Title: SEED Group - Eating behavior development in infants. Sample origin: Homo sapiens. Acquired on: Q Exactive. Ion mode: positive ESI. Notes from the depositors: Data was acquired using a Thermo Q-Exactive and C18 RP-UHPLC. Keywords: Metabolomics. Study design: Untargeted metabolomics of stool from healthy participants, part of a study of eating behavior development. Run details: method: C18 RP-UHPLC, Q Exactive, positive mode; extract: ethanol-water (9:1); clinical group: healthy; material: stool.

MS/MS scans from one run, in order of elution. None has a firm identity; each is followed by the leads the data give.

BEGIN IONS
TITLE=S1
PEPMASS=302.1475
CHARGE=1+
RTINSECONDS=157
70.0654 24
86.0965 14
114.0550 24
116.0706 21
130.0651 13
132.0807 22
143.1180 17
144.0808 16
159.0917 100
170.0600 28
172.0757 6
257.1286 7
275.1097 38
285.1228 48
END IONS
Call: Fragments with one fitting formula: 159.0917 C10H11N2+, 144.0808 C10H10N+, 143.1180 C7H15N2O+, 132.0807 C9H10N+, 130.0651 C9H8N+, 116.0706 C5H10NO2+, 114.0550 C5H8NO2+, 86.0965 C5H12N+, 70.0654 C4H8N+.

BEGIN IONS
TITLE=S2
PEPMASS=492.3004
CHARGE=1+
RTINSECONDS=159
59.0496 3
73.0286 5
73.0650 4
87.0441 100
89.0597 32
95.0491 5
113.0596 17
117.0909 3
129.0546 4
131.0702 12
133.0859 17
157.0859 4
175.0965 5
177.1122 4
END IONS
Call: [M+NH4]+ of C20H42O12; a weak lead is OCCOCCOCCOCCOCCOOCCOCCOCCOCCOCCO or something close to it. Likely class: Organooxygen compounds. Confidence 0.52.
Peaks:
73.0286: C3H5O2+
87.0441: C4H7O2+
89.0597: C4H9O2+
95.0491: C6H7O+
113.0596: C6H9O2+
131.0702: C6H11O3+
175.0965: C8H15O4+
Chance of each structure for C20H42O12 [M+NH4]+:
OCCOCCOCCOCCOCCOOCCOCCOCCOCCOCCO, p=20%
other, p=80%

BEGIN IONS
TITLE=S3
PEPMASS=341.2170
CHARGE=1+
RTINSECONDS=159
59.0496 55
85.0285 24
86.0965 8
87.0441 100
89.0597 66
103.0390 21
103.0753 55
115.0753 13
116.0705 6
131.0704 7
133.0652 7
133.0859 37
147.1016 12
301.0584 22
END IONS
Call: Tentatively COCCOCCOCCOCCOCCOCCOCCO (C15H32O8, [M+H]+). Likely class: Organooxygen compounds. Confidence 0.58.
Peaks:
59.0496: C3H7O+
85.0285: C4H5O2+
87.0441: C4H7O2+
89.0597: C4H9O2+
103.0390: C4H7O3+
103.0753: C5H11O2+
115.0753: C6H11O2+
131.0704: C6H11O3+
133.0652: C9H9O+
147.1016: C7H15O3+
Chance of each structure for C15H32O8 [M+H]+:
COCCOCCOCCOCCOCCOCCOCCO, p=58%
other, p=42%

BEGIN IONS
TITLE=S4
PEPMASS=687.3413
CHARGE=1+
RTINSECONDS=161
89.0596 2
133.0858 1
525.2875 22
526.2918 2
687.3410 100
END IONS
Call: Likely formula C28H56O17 ([M+Na]+, ion C28H56NaO17+). Confidence 0.78.
Peaks:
89.0596: C4H9O2+
525.2875: C22H46NaO12+
687.3410: precursor
Chance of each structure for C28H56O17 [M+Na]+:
OCCOCCOCCOCCOCCOCCOCCOCCOCCOCCOCCOC1OC(CO)C(O)C(O)C1O (in silico), p=18%
other, p=82%

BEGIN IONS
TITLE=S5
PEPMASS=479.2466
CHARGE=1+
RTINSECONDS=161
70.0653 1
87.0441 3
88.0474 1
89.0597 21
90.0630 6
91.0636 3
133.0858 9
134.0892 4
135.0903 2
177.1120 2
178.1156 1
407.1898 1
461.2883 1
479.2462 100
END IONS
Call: Likely formula C20H40O11 ([M+Na]+, ion C20H40NaO11+). Another ion of the same compound would help confirm this. Confidence 0.80.
Peaks:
87.0441: C4H7O2+
89.0597: C4H9O2+
177.1120: C8H17O4+
479.2462: precursor

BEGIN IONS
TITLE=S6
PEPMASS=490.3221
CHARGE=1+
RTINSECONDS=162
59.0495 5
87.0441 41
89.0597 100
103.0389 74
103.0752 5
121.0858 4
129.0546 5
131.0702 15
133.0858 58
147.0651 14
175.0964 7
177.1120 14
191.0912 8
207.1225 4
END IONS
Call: Tentatively COCCOCCOCCOCCOCCOCCOCCOCCOCCOCCO (C21H44O11, [M+NH4]+). Confidence 0.53.
Peaks:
59.0495: C3H7O+
87.0441: C4H7O2+
89.0597: C4H9O2+
103.0389: C4H7O3+
103.0752: C5H11O2+
129.0546: C6H9O3+
131.0702: C6H11O3+
147.0651: C6H11O4+
175.0964: C8H15O4+
177.1120: C8H17O4+
191.0912: C8H15O5+
Chance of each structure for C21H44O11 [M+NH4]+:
COCCOCCOCCOCCOCCOCCOCCOCCOCCOCCO, p=53%
other, p=47%

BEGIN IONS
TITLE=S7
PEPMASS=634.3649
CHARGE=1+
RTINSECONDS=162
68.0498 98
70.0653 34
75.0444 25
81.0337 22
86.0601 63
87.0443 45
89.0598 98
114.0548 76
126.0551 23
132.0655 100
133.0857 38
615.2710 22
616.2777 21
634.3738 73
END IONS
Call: Fragments with one fitting formula: 132.0655 C5H10NO3+, 126.0551 C6H8NO2+, 114.0548 C5H8NO2+, 89.0598 C4H9O2+, 87.0443 C4H7O2+, 86.0601 C4H8NO+, 81.0337 C5H5O+, 75.0444 C3H7O2+, 70.0653 C4H8N+, 68.0498 C4H6N+. Tentative formulas, best first: C27H56NO15+ (score 0.36, explains 89%).

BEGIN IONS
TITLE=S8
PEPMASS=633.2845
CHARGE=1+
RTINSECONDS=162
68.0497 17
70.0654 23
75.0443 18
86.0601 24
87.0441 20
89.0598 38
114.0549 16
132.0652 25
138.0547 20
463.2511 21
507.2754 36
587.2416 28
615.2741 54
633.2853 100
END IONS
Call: Precursor loses H2O to 615.2741, C2H6O to 587.2416. Fragments with one fitting formula: 138.0547 C7H8NO2+, 132.0652 C5H10NO3+, 114.0549 C5H8NO2+, 89.0598 C4H9O2+, 87.0441 C4H7O2+, 86.0601 C4H8NO+, 75.0443 C3H7O2+, 70.0654 C4H8N+, 68.0497 C4H6N+. Tentative formulas, best first: C32H45N2O9S+ (score 0.18, explains 100%).

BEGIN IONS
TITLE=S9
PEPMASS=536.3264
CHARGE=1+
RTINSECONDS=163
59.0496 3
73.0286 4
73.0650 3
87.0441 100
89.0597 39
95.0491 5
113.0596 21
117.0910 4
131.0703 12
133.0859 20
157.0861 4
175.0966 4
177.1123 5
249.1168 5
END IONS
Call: Likely formula C22H46O13 ([M+NH4]+, ion C22H50NO13+). Likely class: Organooxygen compounds. Confidence 0.84.
Peaks:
73.0286: C3H5O2+
87.0441: C4H7O2+
89.0597: C4H9O2+
95.0491: C6H7O+
113.0596: C6H9O2+
131.0703: C6H11O3+
157.0861: C8H13O3+
177.1123: C8H17O4+

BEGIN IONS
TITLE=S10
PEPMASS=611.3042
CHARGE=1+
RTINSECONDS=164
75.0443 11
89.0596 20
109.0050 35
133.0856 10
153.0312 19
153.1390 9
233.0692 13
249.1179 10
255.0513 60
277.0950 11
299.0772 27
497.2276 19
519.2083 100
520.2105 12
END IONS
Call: Fragments with one fitting formula: 153.1390 C9H17N2+, 89.0596 C4H9O2+, 75.0443 C3H7O2+.

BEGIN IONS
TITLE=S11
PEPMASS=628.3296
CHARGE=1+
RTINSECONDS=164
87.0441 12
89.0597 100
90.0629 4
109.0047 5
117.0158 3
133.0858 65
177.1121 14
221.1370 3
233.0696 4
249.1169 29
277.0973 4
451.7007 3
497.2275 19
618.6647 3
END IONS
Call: Fragments with one fitting formula: 89.0597 C4H9O2+, 87.0441 C4H7O2+.

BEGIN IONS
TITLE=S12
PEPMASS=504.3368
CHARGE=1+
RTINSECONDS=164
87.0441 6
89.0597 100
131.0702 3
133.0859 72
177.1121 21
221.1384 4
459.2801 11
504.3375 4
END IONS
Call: Tentatively CCOCCOCCOCCOCCOCCOCCOCCOCCOCCOCCO (C22H46O11, [M+NH4]+). Likely class: Organooxygen compounds. Confidence 0.64.
Peaks:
87.0441: C4H7O2+
89.0597: C4H9O2+
177.1121: C8H17O4+
459.2801: C20H43O11+ loss of C2H7N
504.3375: precursor
Chance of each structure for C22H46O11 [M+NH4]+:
CCOCCOCCOCCOCCOCCOCCOCCOCCOCCOCCO, p=64%
OCCOCCOCCOCCOCCCCOCCOCCOCCOCCOCCO, p=3%
other, p=33%

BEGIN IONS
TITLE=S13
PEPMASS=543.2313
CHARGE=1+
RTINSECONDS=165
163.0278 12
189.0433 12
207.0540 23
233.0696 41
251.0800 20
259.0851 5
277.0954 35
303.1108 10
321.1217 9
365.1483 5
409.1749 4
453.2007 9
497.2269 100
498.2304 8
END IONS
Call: Ion formula probably C26H36N2NaO9+. Another ion of the same compound would help confirm this. Confidence 0.68.
Peaks:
251.0800: C13H12N2NaO2+
259.0851: C15H12N2NaO+
277.0954: C15H14N2NaO2+
303.1108: C17H16N2NaO2+
321.1217: C17H18N2NaO3+
365.1483: C19H22N2NaO4+
497.2269: C25H34N2NaO7+ loss of CH2O2

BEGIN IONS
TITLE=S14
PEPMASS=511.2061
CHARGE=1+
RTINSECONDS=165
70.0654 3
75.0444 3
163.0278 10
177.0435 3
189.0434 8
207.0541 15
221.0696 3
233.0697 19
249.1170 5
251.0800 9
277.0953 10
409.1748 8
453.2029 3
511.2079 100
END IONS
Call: Fragments with one fitting formula: 75.0444 C3H7O2+, 70.0654 C4H8N+.

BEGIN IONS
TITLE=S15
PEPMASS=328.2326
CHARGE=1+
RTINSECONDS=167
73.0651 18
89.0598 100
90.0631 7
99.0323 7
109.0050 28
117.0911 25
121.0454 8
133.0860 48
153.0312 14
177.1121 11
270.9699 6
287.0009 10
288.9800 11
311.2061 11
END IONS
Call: Ion formula probably C14H34NO7+. Confidence 0.56.
Peaks:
73.0651: C4H9O+
89.0598: C4H9O2+
117.0911: C6H13O2+
177.1121: C8H17O4+
311.2061: C14H31O7+ loss of NH3
Chance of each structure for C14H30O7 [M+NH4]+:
CCOCCOCCOCCOCCOCCOCCO, p=22%
other, p=78%

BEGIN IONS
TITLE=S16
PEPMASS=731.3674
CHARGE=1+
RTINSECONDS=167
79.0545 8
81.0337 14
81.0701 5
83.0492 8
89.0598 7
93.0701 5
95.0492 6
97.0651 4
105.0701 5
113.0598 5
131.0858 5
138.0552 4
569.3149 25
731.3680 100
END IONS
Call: Ion formula probably C30H60NaO18+. This scan alone may not settle the call. Confidence 0.74.
Peaks:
79.0545: C6H7+
81.0337: C5H5O+
81.0701: C6H9+
83.0492: C5H7O+
89.0598: C4H9O2+
93.0701: C7H9+
95.0492: C6H7O+
97.0651: C6H9O+
105.0701: C8H9+
113.0598: C6H9O2+
131.0858: C10H11+
569.3149: C24H50NaO13+
731.3680: precursor
Chance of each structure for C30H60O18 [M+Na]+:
OCCOCCOCCOCCOCCOCCOCCOCCOCCOCCOCCOCCOC1OC(CO)C(O)C(O)C1O (in silico), p=10%
other, p=90%

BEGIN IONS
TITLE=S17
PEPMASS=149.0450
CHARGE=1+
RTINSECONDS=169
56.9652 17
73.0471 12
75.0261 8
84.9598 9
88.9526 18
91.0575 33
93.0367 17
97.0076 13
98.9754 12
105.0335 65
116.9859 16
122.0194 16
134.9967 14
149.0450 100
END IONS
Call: Ion formula probably C5H9O5+. The call may need more than this one scan. Some main peaks are unassigned, so the spectrum may be mixed.

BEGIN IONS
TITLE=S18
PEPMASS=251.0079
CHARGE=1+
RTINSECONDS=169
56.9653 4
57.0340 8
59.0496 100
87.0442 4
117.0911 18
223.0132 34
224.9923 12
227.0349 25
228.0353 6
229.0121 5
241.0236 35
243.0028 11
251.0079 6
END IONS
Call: Precursor loses CO to 223.0132. Fragments with one fitting formula: 59.0496 C3H7O+, 57.0340 C3H5O+.

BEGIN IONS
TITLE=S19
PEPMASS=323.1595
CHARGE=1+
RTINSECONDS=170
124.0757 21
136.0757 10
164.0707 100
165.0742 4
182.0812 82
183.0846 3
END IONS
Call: Ion formula probably C16H23N2O5+. Confidence 0.51.
Peaks:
124.0757: C7H10NO+
136.0757: C8H10NO+
164.0707: C9H10NO2+
182.0812: C9H12NO3+

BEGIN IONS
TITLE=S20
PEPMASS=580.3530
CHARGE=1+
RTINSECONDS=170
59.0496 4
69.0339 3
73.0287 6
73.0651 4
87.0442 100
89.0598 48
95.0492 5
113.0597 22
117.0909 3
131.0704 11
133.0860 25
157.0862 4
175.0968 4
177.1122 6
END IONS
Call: Ion formula probably C24H54NO14+. Likely class: Organooxygen compounds. Confidence 0.66.
Peaks:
73.0287: C3H5O2+
87.0442: C4H7O2+
89.0598: C4H9O2+
95.0492: C6H7O+
113.0597: C6H9O2+
131.0704: C6H11O3+
157.0862: C8H13O3+
175.0968: C8H15O4+
177.1122: C8H17O4+
Chance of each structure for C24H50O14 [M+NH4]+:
OCCOCCOCCOCCOCCOCCOCCOCCOCCOCCOCCOCCOO, p=20%
OCCOCCOCCOCCOCCOCCOOCCOCCOCCOCCOCCOCCO, p=4%
other, p=76%

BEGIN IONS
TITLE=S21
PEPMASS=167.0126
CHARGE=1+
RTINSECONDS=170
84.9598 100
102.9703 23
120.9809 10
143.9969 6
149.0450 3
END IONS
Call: Likely inorganic or metal-containing ion. Confidence 0.80.

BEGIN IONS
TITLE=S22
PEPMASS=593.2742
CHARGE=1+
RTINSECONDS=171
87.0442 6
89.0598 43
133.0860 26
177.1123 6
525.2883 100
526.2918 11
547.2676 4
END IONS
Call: Fragments with one fitting formula: 89.0598 C4H9O2+, 87.0442 C4H7O2+.

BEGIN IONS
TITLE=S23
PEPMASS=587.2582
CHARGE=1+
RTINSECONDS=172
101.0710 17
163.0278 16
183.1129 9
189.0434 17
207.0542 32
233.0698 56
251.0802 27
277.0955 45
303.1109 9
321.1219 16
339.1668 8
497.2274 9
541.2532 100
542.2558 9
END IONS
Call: Precursor loses CH2O2 to 541.2532. Fragments with one fitting formula: 101.0710 C4H9N2O+.

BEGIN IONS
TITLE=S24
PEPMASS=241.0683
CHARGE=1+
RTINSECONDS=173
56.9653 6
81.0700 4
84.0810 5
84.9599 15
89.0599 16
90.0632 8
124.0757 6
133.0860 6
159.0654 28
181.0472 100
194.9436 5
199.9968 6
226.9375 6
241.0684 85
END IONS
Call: Tentatively triacetin, CC(=O)OCC(COC(C)=O)OC(C)=O (C9H14O6, [M+Na]+). Confidence 0.56.
Peaks:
81.0700: C6H9+
89.0599: C4H9O2+
159.0654: C7H11O4+ loss of C2H3NaO2
181.0472: C7H10NaO4+ loss of C2H4O2
241.0684: precursor
Chance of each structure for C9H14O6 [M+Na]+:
triacetin, CC(=O)OCC(COC(C)=O)OC(C)=O, p=56%
dimethyl 3-acetyloxypentanedioate, COC(=O)CC(CC(=O)OC)OC(C)=O, p=4%
other, p=40%

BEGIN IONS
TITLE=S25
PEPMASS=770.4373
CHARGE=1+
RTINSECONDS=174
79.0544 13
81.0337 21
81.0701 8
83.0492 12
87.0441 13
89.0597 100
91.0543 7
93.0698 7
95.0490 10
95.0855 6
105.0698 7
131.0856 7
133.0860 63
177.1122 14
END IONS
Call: Fragments with one fitting formula: 131.0856 C10H11+, 105.0698 C8H9+, 95.0855 C7H11+, 95.0490 C6H7O+, 93.0698 C7H9+, 91.0543 C7H7+, 89.0597 C4H9O2+, 87.0441 C4H7O2+, 83.0492 C5H7O+, 81.0701 C6H9+, 81.0337 C5H5O+, 79.0544 C6H7+.

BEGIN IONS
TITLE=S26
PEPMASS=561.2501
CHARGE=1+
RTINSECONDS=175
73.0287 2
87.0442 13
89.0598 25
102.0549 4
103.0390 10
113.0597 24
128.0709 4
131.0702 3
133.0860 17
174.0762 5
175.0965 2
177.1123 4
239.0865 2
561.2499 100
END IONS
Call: Tentative formulas, best first: C21H41N2O15+ (score 0.78, explains 98%). Assuming C21H41N2O15+: main product ions: 177.1123 C8H17O4+, 175.0965 C8H15O4+, 174.0762 C7H12NO4+, 131.0702 C6H11O3+, 128.0709 C6H10NO2+, 113.0597 C6H9O2+, 103.0390 C4H7O3+, 102.0549 C4H8NO2+, 89.0598 C4H9O2+, 87.0442 C4H7O2+, 73.0287 C3H5O2+.

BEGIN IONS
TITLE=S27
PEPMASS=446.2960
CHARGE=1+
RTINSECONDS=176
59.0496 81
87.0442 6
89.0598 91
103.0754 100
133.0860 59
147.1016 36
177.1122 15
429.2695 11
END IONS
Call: [M+NH4]+ of C19H40O10, probably nonaethylene glycol monomethyl ether, COCCOCCOCCOCCOCCOCCOCCOCCOCCO. Confidence 0.74.
Peaks:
59.0496: C3H7O+
87.0442: C4H7O2+
89.0598: C4H9O2+
103.0754: C5H11O2+ from *CCOCCOC
147.1016: C7H15O3+ from *CCOCCOCCOC
177.1122: C8H17O4+
429.2695: C19H41O10+ loss of NH3
Chance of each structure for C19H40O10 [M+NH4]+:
nonaethylene glycol monomethyl ether, COCCOCCOCCOCCOCCOCCOCCOCCOCCO, p=74%
other, p=26%

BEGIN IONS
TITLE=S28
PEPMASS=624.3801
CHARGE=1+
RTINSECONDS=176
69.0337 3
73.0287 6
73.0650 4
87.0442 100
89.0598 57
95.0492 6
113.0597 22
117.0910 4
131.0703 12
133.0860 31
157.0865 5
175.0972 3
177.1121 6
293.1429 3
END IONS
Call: Ion formula probably C26H58NO15+. Another ion of the same compound would help confirm this. Confidence 0.55.
Peaks:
73.0287: C3H5O2+
73.0650: C4H9O+
87.0442: C4H7O2+
89.0598: C4H9O2+
95.0492: C6H7O+
113.0597: C6H9O2+
117.0910: C6H13O2+
131.0703: C6H11O3+
157.0865: C8H13O3+
177.1121: C8H17O4+

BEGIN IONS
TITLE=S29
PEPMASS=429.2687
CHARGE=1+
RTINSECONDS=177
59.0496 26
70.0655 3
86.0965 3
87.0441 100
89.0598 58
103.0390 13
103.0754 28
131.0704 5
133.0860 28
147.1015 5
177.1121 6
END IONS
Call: Tentatively nonaethylene glycol monomethyl ether, COCCOCCOCCOCCOCCOCCOCCOCCOCCO (C19H40O10, [M+H]+). Likely class: Organooxygen compounds. Confidence 0.53.
Peaks:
59.0496: C3H7O+
87.0441: C4H7O2+
89.0598: C4H9O2+
103.0390: C4H7O3+
103.0754: C5H11O2+
131.0704: C6H11O3+
147.1015: C7H15O3+
177.1121: C8H17O4+
Chance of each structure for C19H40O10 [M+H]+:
nonaethylene glycol monomethyl ether, COCCOCCOCCOCCOCCOCCOCCOCCOCCO, p=53%
other, p=47%
